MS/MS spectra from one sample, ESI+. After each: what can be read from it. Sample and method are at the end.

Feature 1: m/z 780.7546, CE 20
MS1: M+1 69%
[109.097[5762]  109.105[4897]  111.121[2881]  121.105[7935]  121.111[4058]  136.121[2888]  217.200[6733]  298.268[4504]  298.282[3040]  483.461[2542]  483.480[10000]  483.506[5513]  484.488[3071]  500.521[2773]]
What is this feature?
Formula: undetermined. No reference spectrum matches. Observed at 9.4 min.

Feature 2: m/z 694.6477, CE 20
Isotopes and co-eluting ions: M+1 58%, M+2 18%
[147.118[1901](C11H15+)  147.128[575]  149.132[862](C11H17+)  161.135[1707]  175.144[934]  215.186[795]  257.228[750](C19H29+)  258.229[561]  261.260[516](C19H33+)  397.379[10000](C29H49+)  397.396[4346]  398.370[748]  398.385[1920]  398.410[747]]
What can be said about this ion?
Ion C47H84NO2+, likely [M+NH4]+ of C47H80O2; structure open. Observed at 9.4 min.
Candidates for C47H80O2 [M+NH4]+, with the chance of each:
- SE 29:1/18:2, CCCCCC=CCC=CCCCCCCCC(=O)OC1CCC2(C)C(=CCC3C2CCC2(C)C(C(C)CCC(CC)C(C)C)CCC32)C1: 0.18
- CC=C(CCC(C)C1CCC2C3CC=C4CC(OC(=O)CCCCCCCC=CCCCCCCCC)CCC4(C)C3CCC12C)C(C)C: 0.10
- CCCCCCC=CC=CCCCCCCCC(=O)OC1CCC2(C)C(=CCC3C2CCC2(C)C(C(C)CCC(CC)C(C)C)CCC32)C1: 0.10
- CCCCCCCCCC=CC=CCCCCCC(=O)OC1CCC2(C)C(=CCC3C2CCC2(C)C(C(C)CCC(C)C(C)C)CCC32)C1: 0.07
- CCCCCC1CC1CC1CC1CCCCCCCC(=O)OC1CCC2(C)C(=CCC3C2CCC2(C)C(C(C)CCCC(C)C)CCC32)C1: 0.06
- none of these: 0.49

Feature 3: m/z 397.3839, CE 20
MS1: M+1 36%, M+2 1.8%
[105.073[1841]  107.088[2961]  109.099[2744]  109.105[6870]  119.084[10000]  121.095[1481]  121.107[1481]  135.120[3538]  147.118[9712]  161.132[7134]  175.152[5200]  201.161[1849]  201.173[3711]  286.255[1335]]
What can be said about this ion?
Ion formula C29H49+; adduct and structure open. Possibly formed in the source. Some main peaks are unassigned, so the spectrum may be mixed. Observed at 9.4 min.

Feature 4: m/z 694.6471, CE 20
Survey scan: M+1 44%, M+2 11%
[135.112[376]  137.132[850](C10H17+)  147.122[755]  149.140[278]  159.114[364]  161.134[1169]  175.155[423]  176.148[307]  201.173[247]  217.194[292]  257.224[544](C19H29+)  397.351[644]  397.383[10000](C29H49+)  398.389[3184]]
Annotation?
Tentatively SE 29:1/18:2, CCCCCC=CCC=CCCCCCCCC(=O)OC1CCC2(C)C(=CCC3C2CCC2(C)C(C(C)CCC(CC)C(C)C)CCC32)C1 or a related isomer (C47H80O2, [M+NH4]+). Observed at 9.4 min.
Candidates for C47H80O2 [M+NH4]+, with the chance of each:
- SE 29:1/18:2, CCCCCC=CCC=CCCCCCCCC(=O)OC1CCC2(C)C(=CCC3C2CCC2(C)C(C(C)CCC(CC)C(C)C)CCC32)C1: 0.51
- none of these: 0.49

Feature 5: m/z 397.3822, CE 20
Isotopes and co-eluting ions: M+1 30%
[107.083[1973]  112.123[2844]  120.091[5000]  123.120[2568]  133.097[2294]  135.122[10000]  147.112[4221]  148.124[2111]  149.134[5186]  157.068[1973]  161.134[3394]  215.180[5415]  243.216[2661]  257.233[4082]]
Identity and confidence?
Best ion formula, uncertain: C29H49+. Possibly formed in the source. Some main peaks are unassigned, so the spectrum may be mixed. Observed at 9.4 min.

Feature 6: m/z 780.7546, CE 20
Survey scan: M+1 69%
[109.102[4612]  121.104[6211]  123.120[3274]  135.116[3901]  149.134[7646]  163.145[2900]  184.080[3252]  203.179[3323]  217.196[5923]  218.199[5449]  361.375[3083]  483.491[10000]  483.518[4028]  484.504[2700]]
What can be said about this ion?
Small ions: 149.134 C11H17+, 109.102 C8H13+. Formula: undetermined. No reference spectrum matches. Observed at 9.4 min.

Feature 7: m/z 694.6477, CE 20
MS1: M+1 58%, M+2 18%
[121.107[434]  135.114[482]  147.117[1427](C11H15+)  161.132[795](C12H17+)  203.184[415]  215.175[408]  217.197[701](C16H25+)  243.213[778](C18H27+)  299.272[2192](C22H35+)  397.378[10000](C29H49+)  397.406[1095](C26H53O2+)  398.371[1182]  398.386[3589]  399.392[765]]
Best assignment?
Likely SE 29:1/18:2, CCCCCC=CCC=CCCCCCCCC(=O)OC1CCC2(C)C(=CCC3C2CCC2(C)C(C(C)CCC(CC)C(C)C)CCC32)C1 or a close isomer (C47H80O2, [M+NH4]+). Observed at 9.4 min.
Candidates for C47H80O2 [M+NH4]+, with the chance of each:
- SE 29:1/18:2, CCCCCC=CCC=CCCCCCCCC(=O)OC1CCC2(C)C(=CCC3C2CCC2(C)C(C(C)CCC(CC)C(C)C)CCC32)C1: 0.27
- CCCCCCC=CC=CCCCCCCCC(=O)OC1CCC2(C)C(=CCC3C2CCC2(C)C(C(C)CCC(CC)C(C)C)CCC32)C1: 0.11
- CCC=CCC=CCC=CCCCCCCCC(=O)OC1CCC2(C)C(CCC3C2CCC2(C)C(C(C)CCC(CC)C(C)C)CCC32)C1: 0.06
- CC=C(CCC(C)C1CCC2C3CC=C4CC(OC(=O)CCCCCCCC=CCCCCCCCC)CCC4(C)C3CCC12C)C(C)C: 0.06
- none of these: 0.50

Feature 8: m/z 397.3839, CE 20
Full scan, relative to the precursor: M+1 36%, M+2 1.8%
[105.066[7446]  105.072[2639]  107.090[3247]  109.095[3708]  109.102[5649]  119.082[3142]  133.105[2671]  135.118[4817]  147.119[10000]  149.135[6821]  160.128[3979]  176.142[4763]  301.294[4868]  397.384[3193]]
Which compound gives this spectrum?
Ion formula C29H49+; adduct and structure open. Possibly formed in the source. Some main peaks are unassigned, so the spectrum may be mixed. Observed at 9.4 min.

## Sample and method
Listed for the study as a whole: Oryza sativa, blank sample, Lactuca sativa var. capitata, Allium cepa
Acquired on: Waters Xevo G2 Q-Tof
Sample: tissue: leaf, stem; organism: Arachis hypogaea; growth med: soil (promix and vermiculite)
Dataset: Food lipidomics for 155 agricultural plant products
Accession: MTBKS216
